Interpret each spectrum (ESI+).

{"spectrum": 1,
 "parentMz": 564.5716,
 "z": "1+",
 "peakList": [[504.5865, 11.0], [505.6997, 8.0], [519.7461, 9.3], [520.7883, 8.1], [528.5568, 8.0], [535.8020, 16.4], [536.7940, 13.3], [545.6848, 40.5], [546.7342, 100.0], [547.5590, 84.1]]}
Ion formula C37H74NO2+; adduct and structure open. This scan alone may not settle the call. RT = 4094 s

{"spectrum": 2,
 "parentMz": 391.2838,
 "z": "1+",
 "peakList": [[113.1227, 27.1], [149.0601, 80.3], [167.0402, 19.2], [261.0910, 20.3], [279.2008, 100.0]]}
Tentative composition C24H39O4+. Much of the strong signal is not assigned to this ion. RT = 4099 s

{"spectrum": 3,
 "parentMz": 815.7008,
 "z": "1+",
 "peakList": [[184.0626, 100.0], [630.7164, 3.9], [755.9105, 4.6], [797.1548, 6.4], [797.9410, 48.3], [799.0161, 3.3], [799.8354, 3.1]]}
Tentative composition C47H96N2O6P+. This scan alone may not settle the call. RT = 4105 s

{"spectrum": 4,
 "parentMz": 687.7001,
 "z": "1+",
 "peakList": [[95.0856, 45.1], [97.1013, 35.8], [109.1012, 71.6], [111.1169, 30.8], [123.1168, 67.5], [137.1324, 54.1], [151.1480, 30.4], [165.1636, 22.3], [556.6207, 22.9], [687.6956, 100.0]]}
Ranked ion formulas (unconfirmed): C47H91O2+ (91% of fragment height). Under C47H91O2+: peaks explained: 165.1636 C12H21+, 151.1480 C11H19+, 137.1324 C10H17+, 123.1168 C9H15+, 111.1169 C8H15+, 109.1012 C8H13+, 97.1013 C7H13+, 95.0856 C7H11+. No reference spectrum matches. RT = 4106 s

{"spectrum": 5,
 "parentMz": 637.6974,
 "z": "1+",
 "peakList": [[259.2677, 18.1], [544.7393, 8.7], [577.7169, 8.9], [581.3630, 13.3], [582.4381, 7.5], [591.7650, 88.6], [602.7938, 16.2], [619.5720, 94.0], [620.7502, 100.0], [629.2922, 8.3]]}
Tentative composition C42H89N2O+. This ion alone may not settle the call. RT = 4111 s

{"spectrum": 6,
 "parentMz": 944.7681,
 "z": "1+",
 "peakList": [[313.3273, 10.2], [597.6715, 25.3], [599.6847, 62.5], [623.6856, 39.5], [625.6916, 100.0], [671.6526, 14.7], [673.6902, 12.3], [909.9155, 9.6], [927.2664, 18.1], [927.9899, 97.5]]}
Tentative composition C61H102NO6+. RT = 4115 s

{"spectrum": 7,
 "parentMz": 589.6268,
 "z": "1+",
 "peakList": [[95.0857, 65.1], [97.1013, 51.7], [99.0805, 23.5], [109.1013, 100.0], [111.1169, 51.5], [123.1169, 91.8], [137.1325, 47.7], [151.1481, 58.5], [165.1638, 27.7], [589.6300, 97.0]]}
Tentative composition C41H81O+. RT = 4120 s.
Peak formulas, by exact mass: 589.6300 C41H81O+ precursor; 165.1638 C12H21+; 151.1481 C11H19+; 137.1325 C10H17+; 123.1169 C9H15+; 111.1169 C8H15+; 109.1013 C8H13+; 99.0805 C6H11O+; 97.1013 C7H13+; 95.0857 C7H11+

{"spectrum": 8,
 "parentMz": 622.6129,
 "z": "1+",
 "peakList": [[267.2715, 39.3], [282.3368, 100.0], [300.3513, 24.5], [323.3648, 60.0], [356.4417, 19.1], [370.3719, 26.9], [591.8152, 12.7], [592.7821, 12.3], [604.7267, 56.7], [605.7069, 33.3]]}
Tentative composition C40H80NO3+. This scan alone may not settle the call. RT = 4123 s

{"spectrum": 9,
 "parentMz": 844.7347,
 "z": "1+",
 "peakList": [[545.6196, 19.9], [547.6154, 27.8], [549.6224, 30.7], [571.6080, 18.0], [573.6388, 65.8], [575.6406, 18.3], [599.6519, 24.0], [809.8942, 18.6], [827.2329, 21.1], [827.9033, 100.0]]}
Tentative composition C53H98NO6+. This scan alone may not settle the call. RT = 4129 s

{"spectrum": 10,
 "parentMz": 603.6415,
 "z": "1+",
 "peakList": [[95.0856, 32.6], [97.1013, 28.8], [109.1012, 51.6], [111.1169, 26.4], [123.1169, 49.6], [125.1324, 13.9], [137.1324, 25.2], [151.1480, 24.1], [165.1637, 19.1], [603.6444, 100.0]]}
Tentative composition C42H83O+. RT = 4130 s.
Peak formulas, by exact mass: 603.6444 C42H83O+ precursor; 165.1637 C12H21+; 151.1480 C11H19+; 137.1324 C10H17+; 125.1324 C9H17+; 123.1169 C9H15+; 111.1169 C8H15+; 109.1012 C8H13+; 97.1013 C7H13+; 95.0856 C7H11+

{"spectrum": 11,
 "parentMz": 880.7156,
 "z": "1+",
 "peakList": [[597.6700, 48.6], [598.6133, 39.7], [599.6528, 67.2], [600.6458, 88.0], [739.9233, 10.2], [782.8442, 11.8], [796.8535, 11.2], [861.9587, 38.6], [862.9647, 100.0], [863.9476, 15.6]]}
Ion formula C52H99NO7P+; adduct and structure open. This scan alone may not settle the call. RT = 4133 s

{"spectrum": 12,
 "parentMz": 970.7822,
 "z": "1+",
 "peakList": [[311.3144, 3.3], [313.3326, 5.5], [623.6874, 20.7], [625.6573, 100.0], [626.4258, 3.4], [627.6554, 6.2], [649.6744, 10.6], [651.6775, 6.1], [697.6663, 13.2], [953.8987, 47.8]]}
Ion formula C63H104NO6+; adduct and structure open. This scan alone may not settle the call. RT = 4134 s

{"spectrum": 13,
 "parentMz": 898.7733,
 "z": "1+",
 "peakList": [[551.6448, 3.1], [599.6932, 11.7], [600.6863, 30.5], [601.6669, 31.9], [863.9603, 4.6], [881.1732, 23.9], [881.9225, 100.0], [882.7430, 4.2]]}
Tentative composition C57H102NO6+. What was isolated is the M+2 isotope of that ion. RT = 4136 s

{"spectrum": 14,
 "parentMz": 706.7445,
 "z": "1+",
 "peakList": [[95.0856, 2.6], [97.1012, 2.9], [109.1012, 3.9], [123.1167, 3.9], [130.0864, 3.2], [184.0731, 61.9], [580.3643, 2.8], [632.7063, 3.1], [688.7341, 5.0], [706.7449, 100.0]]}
Small ions: 123.1167 C9H15+, 109.1012 C8H13+. No confident formula. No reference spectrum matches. RT = 4140 s

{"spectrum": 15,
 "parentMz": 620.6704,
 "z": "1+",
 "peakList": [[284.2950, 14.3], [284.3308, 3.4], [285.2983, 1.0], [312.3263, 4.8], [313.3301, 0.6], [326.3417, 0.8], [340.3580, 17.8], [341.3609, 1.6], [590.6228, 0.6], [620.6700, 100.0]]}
Tentative composition C42H86NO+. RT = 4143 s.
Ranked candidates for C42H85NO [M+H]+: N-icosyldocosanamide, CCCCCCCCCCCCCCCCCCCCCC(=O)NCCCCCCCCCCCCCCCCCCCC, p=30%; N-docosylicosanamide, CCCCCCCCCCCCCCCCCCCCCCNC(=O)CCCCCCCCCCCCCCCCCCC, p=12%; N-tetracosyloctadecanamide, CCCCCCCCCCCCCCCCCCCCCCCCNC(=O)CCCCCCCCCCCCCCCCC, p=6%; something else, p=52%
Peak formulas, by exact mass: 620.6700 C42H86NO+ precursor; 340.3580 C22H46NO+; 326.3417 C21H44NO+; 312.3263 C20H42NO+; 284.3308 C19H42N+; 284.2950 C18H38NO+

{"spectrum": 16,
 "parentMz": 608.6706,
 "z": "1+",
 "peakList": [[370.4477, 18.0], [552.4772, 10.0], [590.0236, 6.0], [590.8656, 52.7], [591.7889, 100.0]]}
Tentative composition C41H86NO+. RT = 4146 s

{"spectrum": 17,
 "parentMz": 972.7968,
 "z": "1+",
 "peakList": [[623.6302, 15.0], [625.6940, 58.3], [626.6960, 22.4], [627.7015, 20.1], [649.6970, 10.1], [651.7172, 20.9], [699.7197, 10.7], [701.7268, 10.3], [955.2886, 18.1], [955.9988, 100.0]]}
Tentative composition C63H106NO6+. This scan alone may not settle the call. RT = 4148 s

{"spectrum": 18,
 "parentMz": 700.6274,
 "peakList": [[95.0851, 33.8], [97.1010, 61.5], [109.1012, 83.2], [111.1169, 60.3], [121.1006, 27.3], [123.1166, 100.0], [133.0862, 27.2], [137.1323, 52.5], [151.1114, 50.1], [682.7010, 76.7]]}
Small ions: 137.1323 C10H17+, 123.1166 C9H15+, 121.1006 C9H13+, 111.1169 C8H15+, 109.1012 C8H13+, 97.1010 C7H13+, 95.0851 C7H11+. No confident formula. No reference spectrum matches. RT = 4151 s

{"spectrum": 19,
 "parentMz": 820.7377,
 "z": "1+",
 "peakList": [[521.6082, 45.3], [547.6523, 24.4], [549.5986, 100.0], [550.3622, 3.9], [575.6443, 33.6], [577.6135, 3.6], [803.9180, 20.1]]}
C51H98NO6+; most likely C51H94O6 as [M+NH4]+. No structure assigned. RT = 4154 s

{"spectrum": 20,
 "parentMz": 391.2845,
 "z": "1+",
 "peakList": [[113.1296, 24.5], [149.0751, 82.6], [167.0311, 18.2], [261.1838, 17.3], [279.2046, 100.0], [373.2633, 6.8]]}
Tentative composition C24H39O4+. Much of the strong signal is not assigned to this ion. RT = 4159 s

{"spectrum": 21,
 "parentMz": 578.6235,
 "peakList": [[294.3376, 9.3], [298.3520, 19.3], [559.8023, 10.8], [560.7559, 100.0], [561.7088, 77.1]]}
Likely inorganic or metal-containing ion. This scan alone may not settle the call. RT = 4161 s

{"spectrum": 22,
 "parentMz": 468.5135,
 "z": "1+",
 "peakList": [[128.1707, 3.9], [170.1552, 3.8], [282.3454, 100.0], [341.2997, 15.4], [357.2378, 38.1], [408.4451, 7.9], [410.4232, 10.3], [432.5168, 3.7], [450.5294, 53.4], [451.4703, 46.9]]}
Ion formula C31H66NO+; adduct and structure open. This scan alone may not settle the call. Much of the strong signal is not assigned to this ion. RT = 4175 s

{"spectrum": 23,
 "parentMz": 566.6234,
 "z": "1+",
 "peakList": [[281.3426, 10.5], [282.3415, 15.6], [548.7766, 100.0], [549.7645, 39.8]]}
Ion formula C38H80NO+; adduct and structure open. This scan alone may not settle the call. RT = 4176 s

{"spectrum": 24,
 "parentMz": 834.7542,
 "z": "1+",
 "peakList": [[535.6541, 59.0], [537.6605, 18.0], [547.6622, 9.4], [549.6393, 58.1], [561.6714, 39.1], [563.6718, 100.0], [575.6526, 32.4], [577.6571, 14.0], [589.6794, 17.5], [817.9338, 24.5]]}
Tentative composition C52H100NO6+. RT = 4186 s

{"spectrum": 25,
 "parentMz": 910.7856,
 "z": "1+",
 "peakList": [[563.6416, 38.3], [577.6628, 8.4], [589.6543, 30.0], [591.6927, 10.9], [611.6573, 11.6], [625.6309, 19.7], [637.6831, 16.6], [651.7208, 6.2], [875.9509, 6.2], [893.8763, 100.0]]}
Tentative composition C58H104NO6+. RT = 4187 s

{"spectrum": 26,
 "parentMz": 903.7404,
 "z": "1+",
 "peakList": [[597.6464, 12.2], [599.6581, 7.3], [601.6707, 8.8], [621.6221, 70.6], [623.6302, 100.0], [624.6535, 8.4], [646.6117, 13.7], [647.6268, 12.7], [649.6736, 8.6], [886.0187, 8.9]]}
C57H100NaO6+; most likely C57H100O6 as [M+Na]+. No structure assigned. Class: Glycerolipids. This scan alone may not settle the call. RT = 4189 s.
Peak formulas, by exact mass: 623.6302 C41H83O3+; 621.6221 C41H81O3+

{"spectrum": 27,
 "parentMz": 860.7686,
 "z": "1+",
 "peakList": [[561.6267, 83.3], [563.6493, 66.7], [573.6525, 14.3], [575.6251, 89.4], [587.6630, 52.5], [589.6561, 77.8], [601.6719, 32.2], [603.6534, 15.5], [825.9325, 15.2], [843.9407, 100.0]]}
Tentative composition C54H102NO6+. RT = 4195 s

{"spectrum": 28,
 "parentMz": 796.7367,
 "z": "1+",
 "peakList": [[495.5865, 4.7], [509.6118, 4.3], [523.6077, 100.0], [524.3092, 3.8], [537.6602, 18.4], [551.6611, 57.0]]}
Ion formula C49H98NO6+; adduct and structure open. This scan alone may not settle the call. RT = 4198 s

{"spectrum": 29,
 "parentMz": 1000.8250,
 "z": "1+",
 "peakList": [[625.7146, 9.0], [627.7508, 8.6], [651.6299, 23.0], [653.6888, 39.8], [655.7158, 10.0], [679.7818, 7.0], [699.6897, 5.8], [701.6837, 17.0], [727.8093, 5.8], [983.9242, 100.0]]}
Tentative composition C65H108NO6+. What was isolated is the M+2 isotope of that ion. RT = 4199 s

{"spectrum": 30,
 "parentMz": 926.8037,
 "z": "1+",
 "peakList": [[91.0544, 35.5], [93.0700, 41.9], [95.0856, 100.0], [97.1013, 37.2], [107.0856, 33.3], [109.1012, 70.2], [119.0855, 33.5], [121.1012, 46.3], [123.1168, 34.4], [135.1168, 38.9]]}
Small ions: 135.1168 C10H15+, 123.1168 C9H15+, 121.1012 C9H13+, 119.0855 C9H11+, 109.1012 C8H13+, 107.0856 C8H11+, 97.1013 C7H13+, 95.0856 C7H11+, 93.0700 C7H9+, 91.0544 C7H7+. Commonly read as 91.0544 (benzyl or tropylium), though other structures fit. No confident formula. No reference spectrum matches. RT = 4199 s

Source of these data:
Organism: Homo sapiens
Mass spectrometer: LTQ Orbitrap Velos
Study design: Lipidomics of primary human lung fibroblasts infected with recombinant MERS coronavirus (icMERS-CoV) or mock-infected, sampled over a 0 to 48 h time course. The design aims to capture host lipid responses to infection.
Time: 12 h
Treatment: mock infection (control)
Material: primary lung fibroblasts
Method: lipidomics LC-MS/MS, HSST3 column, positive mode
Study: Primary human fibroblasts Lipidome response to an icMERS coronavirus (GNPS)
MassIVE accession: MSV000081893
